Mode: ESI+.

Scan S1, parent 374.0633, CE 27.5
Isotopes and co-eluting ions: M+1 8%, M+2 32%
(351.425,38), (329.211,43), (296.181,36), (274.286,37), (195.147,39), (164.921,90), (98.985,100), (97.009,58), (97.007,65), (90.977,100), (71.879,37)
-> Likely inorganic or metal-containing ion. Confidence 0.80. tR 144 s.

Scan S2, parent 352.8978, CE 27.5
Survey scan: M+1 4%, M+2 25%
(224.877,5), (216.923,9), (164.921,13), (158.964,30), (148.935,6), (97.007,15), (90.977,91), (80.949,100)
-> Likely inorganic or metal-containing ion. Confidence 0.80. tR 153 s.

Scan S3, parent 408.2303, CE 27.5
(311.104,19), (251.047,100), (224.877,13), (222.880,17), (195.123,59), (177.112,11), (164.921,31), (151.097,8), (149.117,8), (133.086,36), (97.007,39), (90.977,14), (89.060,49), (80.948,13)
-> Low-mass fragments fit 151.097 C6H15O4+, 149.117 C7H17O3+, 133.086 C6H13O3+, 89.060 C4H9O2+. The spectrum may be mixed. tR 144 s.

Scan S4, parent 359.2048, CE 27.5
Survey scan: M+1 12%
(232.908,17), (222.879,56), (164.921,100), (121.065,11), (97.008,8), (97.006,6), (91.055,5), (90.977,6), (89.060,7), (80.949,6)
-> Ion formula C21H28NO4+; adduct and structure open. The selected precursor is its M+1 isotope peak. tR 147 s.

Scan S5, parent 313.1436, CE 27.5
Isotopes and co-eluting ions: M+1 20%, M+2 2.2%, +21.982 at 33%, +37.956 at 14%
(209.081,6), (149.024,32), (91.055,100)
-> Likely Benzyl butyl phthalate, CCCCOC(=O)c1ccccc1C(=O)OCc1ccccc1 or a close isomer (C19H20O4, [M+H]+). Likely class: Benzene and substituted derivatives. Confidence 0.83. tR 154 s.
Possible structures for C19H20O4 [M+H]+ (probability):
  0.83 Benzyl butyl phthalate, CCCCOC(=O)c1ccccc1C(=O)OCc1ccccc1
  0.17 none of these
Annotated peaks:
  91.055 C7H7+
  149.024 C8H5O3+ loss of C11H16O
  209.081 C11H13O4+ loss of C8H8

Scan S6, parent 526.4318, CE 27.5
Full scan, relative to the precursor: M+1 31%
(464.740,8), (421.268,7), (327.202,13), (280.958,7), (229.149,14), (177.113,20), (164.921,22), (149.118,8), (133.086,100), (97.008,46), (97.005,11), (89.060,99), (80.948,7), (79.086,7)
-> Likely formula C27H56O8 ([M+NH4]+, ion C27H60NO8+). This scan alone may not settle the call. Confidence 0.80. tR 148 s.
Possible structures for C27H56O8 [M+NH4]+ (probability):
  0.32 CCCCCCCCCCCCCOCCOCCOCCOCCOCCOCCOCCO
  0.05 CC(C)CCCCCCCCCCOCCOCCOCCOCCOCCOCCOCCO
  0.63 none of these
Annotated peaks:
  149.118 C7H17O3+
  327.202 C14H31O8+ loss of C13H29N

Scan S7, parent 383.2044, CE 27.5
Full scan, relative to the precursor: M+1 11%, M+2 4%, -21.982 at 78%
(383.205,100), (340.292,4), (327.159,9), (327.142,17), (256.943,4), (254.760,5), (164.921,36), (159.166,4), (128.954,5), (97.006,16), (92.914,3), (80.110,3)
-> Ion formula C18H32NaO7+; adduct and structure open. This scan alone may not settle the call. tR 145 s.

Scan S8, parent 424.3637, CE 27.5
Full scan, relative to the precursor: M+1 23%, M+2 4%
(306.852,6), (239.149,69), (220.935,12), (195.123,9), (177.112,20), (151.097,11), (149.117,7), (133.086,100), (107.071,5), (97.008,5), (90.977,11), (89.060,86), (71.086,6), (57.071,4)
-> Likely Laureth-5, CCCCCCCCCCCCOCCOCCOCCOCCOCCO or a close isomer (C22H46O6, [M+NH4]+). Likely class: Organooxygen compounds. Confidence 0.76. tR 154 s.
Possible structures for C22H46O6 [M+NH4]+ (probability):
  0.48 Laureth-5, CCCCCCCCCCCCOCCOCCOCCOCCOCCO
  0.17 CCCCCCCCCCC(C)OCCOCCOCCOCCOCCO
  0.09 CCCCCCCCCC(CC)OCCOCCOCCOCCOCCO
  0.04 CCCCCCCC(CCCC)OCCOCCOCCOCCOCCO
  0.22 none of these
Annotated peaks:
  57.071 C4H9+
  71.086 C5H11+
  107.071 C4H11O3+
  149.117 C7H17O3+
  151.097 C6H15O4+
  195.123 C8H19O5+
  239.149 C10H23O6+ loss of C12H27N

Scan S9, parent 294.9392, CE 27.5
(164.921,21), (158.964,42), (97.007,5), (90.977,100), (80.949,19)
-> Likely inorganic or metal-containing ion. Confidence 0.80. The spectrum may be mixed. tR 150 s.

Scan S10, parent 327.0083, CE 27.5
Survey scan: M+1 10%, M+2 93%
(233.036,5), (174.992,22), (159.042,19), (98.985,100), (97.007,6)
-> Tentative composition C9H19Cl3O4P+. tR 149 s.

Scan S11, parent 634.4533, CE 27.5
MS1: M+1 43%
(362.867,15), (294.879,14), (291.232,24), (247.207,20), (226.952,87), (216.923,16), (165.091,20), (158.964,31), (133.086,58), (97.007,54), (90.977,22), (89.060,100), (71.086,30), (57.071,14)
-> Likely Nonoxynol-9, CCCCCCCCCc1ccc(OCCOCCOCCOCCOCCOCCOCCOCCOCCO)cc1 (C33H60O10, [M+NH4]+). Some main peaks are unassigned, so the spectrum may be mixed. tR 145 s.

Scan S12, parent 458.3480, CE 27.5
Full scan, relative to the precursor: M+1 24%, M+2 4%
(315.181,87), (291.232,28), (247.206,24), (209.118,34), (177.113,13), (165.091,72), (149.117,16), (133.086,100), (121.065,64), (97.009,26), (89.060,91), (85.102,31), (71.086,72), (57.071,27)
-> Tentatively CCCCCCCCCc1ccc(OCCOCCOCCOCCOCCO)cc1 or a related isomer (C25H44O6, [M+NH4]+). Likely class: Benzene and substituted derivatives. Confidence 0.51. tR 146 s.
Possible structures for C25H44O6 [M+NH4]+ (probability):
  0.17 CCCCCCCCCc1ccc(OCCOCCOCCOCCOCCO)cc1
  0.13 CCCCCCC(C)(C)c1ccc(OCCOCCOCCOCCOCCO)cc1
  0.70 none of these
Annotated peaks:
  57.071 C4H9+
  71.086 C5H11+
  85.102 C6H13+
  121.065 C8H9O+
  149.117 C7H17O3+
  165.091 C10H13O2+
  209.118 C12H17O3+
  247.206 C17H27O+
  315.181 C16H27O6+ loss of C9H21N

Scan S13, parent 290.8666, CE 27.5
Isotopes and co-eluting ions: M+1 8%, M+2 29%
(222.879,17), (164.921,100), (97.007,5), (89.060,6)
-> Likely inorganic or metal-containing ion. Confidence 0.80. tR 147 s.

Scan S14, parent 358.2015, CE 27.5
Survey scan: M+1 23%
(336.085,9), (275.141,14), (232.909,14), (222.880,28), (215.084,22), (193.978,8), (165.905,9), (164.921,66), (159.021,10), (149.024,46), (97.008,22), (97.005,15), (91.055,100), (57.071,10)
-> Ion formula C21H28NO4+; adduct and structure open. This scan alone may not settle the call. Some main peaks are unassigned, so the spectrum may be mixed. tR 146 s.

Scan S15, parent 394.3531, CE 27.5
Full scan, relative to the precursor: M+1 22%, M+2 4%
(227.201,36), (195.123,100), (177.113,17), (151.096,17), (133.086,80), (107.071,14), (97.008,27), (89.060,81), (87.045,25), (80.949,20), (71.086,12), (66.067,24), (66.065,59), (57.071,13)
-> Likely formula C21H44O5 ([M+NH4]+, ion C21H48NO5+). Likely class: Organooxygen compounds. Confidence 0.87. tR 152 s.
Possible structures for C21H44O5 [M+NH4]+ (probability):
  0.23 2-[2-[2-(2-tridecoxyethoxy)ethoxy]ethoxy]ethanol, CCCCCCCCCCCCCOCCOCCOCCOCCO
  0.04 CCCCCCCCCCCC(C)OCCOCCOCCOCCO (in silico)
  0.73 none of these
Annotated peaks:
  57.071 C4H9+
  71.086 C5H11+
  87.045 C4H7O2+
  107.071 C4H11O3+
  151.096 C6H15O4+
  195.123 C8H19O5+ loss of C13H29N

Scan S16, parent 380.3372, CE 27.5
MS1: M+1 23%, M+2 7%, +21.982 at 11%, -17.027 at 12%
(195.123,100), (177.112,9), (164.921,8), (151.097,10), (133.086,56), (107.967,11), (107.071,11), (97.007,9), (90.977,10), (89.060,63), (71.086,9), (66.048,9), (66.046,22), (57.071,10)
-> Tentatively 3,6,9,12-Tetraoxatetracosan-1-ol, CCCCCCCCCCCCOCCOCCOCCOCCO or a related isomer (C20H42O5, [M+NH4]+). Confidence 0.67. tR 147 s.
Possible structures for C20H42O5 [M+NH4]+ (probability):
  0.67 3,6,9,12-Tetraoxatetracosan-1-ol, CCCCCCCCCCCCOCCOCCOCCOCCO
  0.09 2-[2-[2-(2-dodecan-2-yloxyethoxy)ethoxy]ethoxy]ethanol, CCCCCCCCCCC(C)OCCOCCOCCOCCO
  0.06 2-[2-[2-(2-dodecan-3-yloxyethoxy)ethoxy]ethoxy]ethanol, CCCCCCCCCC(CC)OCCOCCOCCOCCO
  0.18 none of these
Annotated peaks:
  57.071 C4H9+
  71.086 C5H11+
  107.071 C4H11O3+
  151.097 C6H15O4+
  195.123 C8H19O5+ loss of C12H27N

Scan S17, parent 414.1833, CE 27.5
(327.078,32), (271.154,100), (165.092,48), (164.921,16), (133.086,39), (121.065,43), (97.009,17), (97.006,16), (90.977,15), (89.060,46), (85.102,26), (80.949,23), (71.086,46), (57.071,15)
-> Low-mass fragments fit 165.092 C10H13O2+, 133.086 C6H13O3+, 121.065 C8H9O+, 85.102 C6H13+. The spectrum may be mixed. tR 149 s.

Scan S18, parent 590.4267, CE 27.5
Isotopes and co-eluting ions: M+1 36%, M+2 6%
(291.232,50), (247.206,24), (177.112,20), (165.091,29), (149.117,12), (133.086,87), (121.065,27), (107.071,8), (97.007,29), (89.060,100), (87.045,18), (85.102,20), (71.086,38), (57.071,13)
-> Tentatively CCCCCCCCCc1ccc(OCCOCCOCCOCCOCCOCCOCCOCCO)cc1 or a related isomer (C31H56O9, [M+NH4]+). Likely class: Phenol ethers. Confidence 0.53. tR 146 s.
Possible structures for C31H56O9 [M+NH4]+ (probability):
  0.42 CCCCCCCCCc1ccc(OCCOCCOCCOCCOCCOCCOCCOCCO)cc1
  0.07 CCCCCCC(C)(C)c1ccc(OCCOCCOCCOCCOCCOCCOCCOCCO)cc1
  0.03 CCC(C)CCC(CC)c1ccc(OCCOCCOCCOCCOCCOCCOCCOCCO)cc1
  0.48 none of these
Annotated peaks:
  57.071 C4H9+
  71.086 C5H11+
  85.102 C6H13+
  87.045 C4H7O2+
  107.071 C4H11O3+
  121.065 C8H9O+
  149.117 C7H17O3+
  165.091 C10H13O2+
  247.206 C17H27O+
  291.232 C19H31O2+

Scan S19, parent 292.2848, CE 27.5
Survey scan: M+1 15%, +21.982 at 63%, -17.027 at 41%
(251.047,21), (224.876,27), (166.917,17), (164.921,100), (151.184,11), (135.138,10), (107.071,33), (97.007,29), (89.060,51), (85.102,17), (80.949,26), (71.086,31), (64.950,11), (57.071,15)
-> Ion formula C16H38NO3+; adduct and structure open. This scan alone may not settle the call. Some main peaks are unassigned, so the spectrum may be mixed. tR 150 s.

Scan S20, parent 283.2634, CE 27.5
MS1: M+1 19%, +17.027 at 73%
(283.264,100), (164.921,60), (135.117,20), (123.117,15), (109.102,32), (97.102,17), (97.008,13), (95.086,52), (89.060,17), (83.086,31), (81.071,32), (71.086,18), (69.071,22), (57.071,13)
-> Likely formula C18H34O2 ([M+H]+, ion C18H35O2+). Confidence 0.91. tR 155 s.
Annotated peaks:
  57.071 C4H9+
  69.071 C5H9+
  71.086 C5H11+
  81.071 C6H9+
  83.086 C6H11+
  95.086 C7H11+ loss of C11H24O2
  97.102 C7H13+ loss of C11H22O2
  109.102 C8H13+ loss of C10H22O2
  123.117 C9H15+ loss of C9H20O2
  135.117 C10H15+ loss of C8H20O2
  283.264 C18H35O2+ (precursor)

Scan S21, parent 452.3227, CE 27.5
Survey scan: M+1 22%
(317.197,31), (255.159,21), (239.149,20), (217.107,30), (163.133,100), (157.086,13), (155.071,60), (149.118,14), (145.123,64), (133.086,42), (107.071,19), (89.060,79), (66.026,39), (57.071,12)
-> Likely Bis[2-(2-butoxyethoxy)ethyl] hexandioate, CCCCOCCOCCOC(=O)CCCCC(=O)OCCOCCOCCCC (C22H42O8, [M+NH4]+). Confidence 0.71. tR 154 s.
Possible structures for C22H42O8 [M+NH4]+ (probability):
  0.71 Bis[2-(2-butoxyethoxy)ethyl] hexandioate, CCCCOCCOCCOC(=O)CCCCC(=O)OCCOCCOCCCC
  0.29 none of these
Annotated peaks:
  57.071 C4H9+
  89.060 C4H9O2+
  107.071 C4H11O3+
  133.086 C6H13O3+
  145.123 C8H17O2+
  149.118 C7H17O3+
  155.071 C8H11O3+
  157.086 C8H13O3+
  163.133 C8H19O3+
  217.107 C10H17O5+
  239.149 C10H23O6+

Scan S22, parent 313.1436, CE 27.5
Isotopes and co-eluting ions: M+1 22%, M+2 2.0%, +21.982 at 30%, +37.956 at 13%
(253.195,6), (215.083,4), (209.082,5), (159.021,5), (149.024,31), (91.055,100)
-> Likely Benzyl butyl phthalate, CCCCOC(=O)c1ccccc1C(=O)OCc1ccccc1 or a close isomer (C19H20O4, [M+H]+). Confidence 0.83. tR 143 s.
Possible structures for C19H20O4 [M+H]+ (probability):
  0.83 Benzyl butyl phthalate, CCCCOC(=O)c1ccccc1C(=O)OCc1ccccc1
  0.17 none of these
Annotated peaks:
  91.055 C7H7+
  149.024 C8H5O3+ loss of C11H16O
  209.082 C11H13O4+ loss of C8H8

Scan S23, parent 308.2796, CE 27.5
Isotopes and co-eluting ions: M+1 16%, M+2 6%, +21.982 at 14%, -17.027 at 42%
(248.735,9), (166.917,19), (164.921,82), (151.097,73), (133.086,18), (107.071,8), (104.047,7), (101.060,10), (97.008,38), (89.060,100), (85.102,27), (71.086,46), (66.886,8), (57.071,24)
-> Likely formula C16H34O4 ([M+NH4]+, ion C16H38NO4+). Confidence 0.86. tR 147 s.
Possible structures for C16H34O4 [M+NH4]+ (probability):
  0.22 2-[2-(2-decoxyethoxy)ethoxy]ethanol, CCCCCCCCCCOCCOCCOCCO
  0.16 2-[2-(2-decan-2-yloxyethoxy)ethoxy]ethanol, CCCCCCCCC(C)OCCOCCOCCO
  0.03 2-[2-[2-(3-methylnonoxy)ethoxy]ethoxy]ethanol, CCCCCCC(C)CCOCCOCCOCCO
  0.03 2-[2-(2-decan-3-yloxyethoxy)ethoxy]ethanol, CCCCCCCC(CC)OCCOCCOCCO
  0.56 none of these
Annotated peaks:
  57.071 C4H9+
  71.086 C5H11+
  85.102 C6H13+
  101.060 C5H9O2+
  107.071 C4H11O3+
  151.097 C6H15O4+ loss of C10H23N

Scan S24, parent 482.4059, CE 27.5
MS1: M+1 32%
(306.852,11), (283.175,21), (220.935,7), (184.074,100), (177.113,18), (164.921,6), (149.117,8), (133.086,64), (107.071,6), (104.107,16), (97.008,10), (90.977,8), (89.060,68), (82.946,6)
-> Low-mass fragments fit 149.117 C7H17O3+, 133.086 C6H13O3+, 107.071 C4H11O3+, 104.107 C5H14NO+, 89.060 C4H9O2+. tR 153 s.

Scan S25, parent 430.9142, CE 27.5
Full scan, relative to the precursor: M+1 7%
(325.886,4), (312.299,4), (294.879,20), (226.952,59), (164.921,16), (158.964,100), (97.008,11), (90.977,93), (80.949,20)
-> Reads as salt cluster ion (C6H6O12Na7+). Confidence 0.84. tR 149 s.

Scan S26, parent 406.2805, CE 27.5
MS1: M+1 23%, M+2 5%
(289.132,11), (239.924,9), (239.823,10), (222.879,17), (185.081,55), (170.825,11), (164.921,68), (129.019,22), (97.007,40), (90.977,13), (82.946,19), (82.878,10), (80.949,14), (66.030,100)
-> Tentative composition C20H40NO7+. This spectrum alone may not be enough to confirm it. Some main peaks are unassigned, so the spectrum may be mixed. tR 151 s.

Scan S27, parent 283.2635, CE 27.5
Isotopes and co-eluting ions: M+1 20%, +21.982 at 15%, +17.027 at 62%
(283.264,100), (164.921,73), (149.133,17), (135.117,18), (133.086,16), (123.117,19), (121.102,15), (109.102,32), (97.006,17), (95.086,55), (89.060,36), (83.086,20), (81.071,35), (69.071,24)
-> Likely formula C18H34O2 ([M+H]+, ion C18H35O2+). Confidence 0.91. tR 144 s.
Annotated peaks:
  69.071 C5H9+
  81.071 C6H9+
  83.086 C6H11+
  95.086 C7H11+ loss of C11H24O2
  109.102 C8H13+ loss of C10H22O2
  121.102 C9H13+ loss of C9H22O2
  123.117 C9H15+ loss of C9H20O2
  135.117 C10H15+ loss of C8H20O2
  149.133 C11H17+ loss of C7H18O2
  283.264 C18H35O2+ (precursor)

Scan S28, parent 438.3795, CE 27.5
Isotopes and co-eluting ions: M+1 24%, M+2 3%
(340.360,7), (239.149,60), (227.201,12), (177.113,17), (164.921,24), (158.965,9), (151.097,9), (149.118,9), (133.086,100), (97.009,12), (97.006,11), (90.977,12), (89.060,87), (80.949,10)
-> Likely formula C23H48O6 ([M+NH4]+, ion C23H52NO6+). Likely class: Organooxygen compounds. Confidence 0.83. tR 152 s.
Possible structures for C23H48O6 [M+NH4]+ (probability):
  0.15 2-[2-[2-[2-(2-tridecoxyethoxy)ethoxy]ethoxy]ethoxy]ethanol, CCCCCCCCCCCCCOCCOCCOCCOCCOCCO
  0.08 CCCCCCCCCCCC(C)OCCOCCOCCOCCOCCO (in silico)
  0.77 none of these
Annotated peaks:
  149.118 C7H17O3+
  151.097 C6H15O4+
  227.201 C14H27O2+
  239.149 C10H23O6+ loss of C13H29N

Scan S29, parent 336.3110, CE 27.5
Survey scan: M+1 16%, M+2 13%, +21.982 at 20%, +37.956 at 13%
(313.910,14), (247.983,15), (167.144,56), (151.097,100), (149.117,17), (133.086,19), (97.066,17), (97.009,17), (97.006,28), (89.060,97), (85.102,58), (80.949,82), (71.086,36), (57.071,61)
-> Tentatively Triethylene Glycol Monododecyl Ether, CCCCCCCCCCCCOCCOCCOCCO or a related isomer (C18H38O4, [M+NH4]+). Likely class: Organooxygen compounds. Confidence 0.68. tR 150 s.
Possible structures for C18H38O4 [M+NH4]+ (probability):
  0.68 Triethylene Glycol Monododecyl Ether, CCCCCCCCCCCCOCCOCCOCCO
  0.32 none of these
Annotated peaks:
  57.071 C4H9+
  71.086 C5H11+
  85.102 C6H13+
  97.066 C6H9O+
  149.117 C7H17O3+ loss of C11H25NO
  151.097 C6H15O4+ loss of C12H27N
  167.144 C11H19O+ loss of C7H23NO3

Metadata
Source: Homo sapiens
Mass spectrometer: Thermo Q Exactive Orbitrap
Preparation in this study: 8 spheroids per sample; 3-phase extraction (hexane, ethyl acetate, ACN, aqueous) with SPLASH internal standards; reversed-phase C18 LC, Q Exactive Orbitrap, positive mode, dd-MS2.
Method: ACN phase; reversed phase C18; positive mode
Time: day 0
Extract: ACN phase
Treatment: adipogenic differentiation cocktail
Strain: TERT-hWA
Material: Adipocyte spheroids
Study: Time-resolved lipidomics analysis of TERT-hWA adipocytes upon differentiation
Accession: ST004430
